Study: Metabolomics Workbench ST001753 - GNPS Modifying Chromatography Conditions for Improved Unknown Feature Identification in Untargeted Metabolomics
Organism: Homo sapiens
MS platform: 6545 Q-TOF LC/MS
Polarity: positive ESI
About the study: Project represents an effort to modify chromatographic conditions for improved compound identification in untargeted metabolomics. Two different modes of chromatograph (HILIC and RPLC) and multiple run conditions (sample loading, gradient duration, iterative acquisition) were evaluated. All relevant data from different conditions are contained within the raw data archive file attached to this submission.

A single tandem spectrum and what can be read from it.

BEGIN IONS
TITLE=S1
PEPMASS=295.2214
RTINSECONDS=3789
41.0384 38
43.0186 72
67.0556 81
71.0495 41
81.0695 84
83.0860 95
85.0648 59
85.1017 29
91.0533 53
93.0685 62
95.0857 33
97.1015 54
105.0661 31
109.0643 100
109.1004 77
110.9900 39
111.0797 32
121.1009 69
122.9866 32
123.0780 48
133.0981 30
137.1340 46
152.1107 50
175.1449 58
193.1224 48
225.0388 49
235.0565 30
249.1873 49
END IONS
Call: Small ions: 121.1009 C9H13+, 105.0661 C3H9N2O2+, 97.1015 C7H13+, 95.0857 C7H11+, 85.0648 C5H9O+, 81.0695 C6H9+, 41.0384 C3H5+.
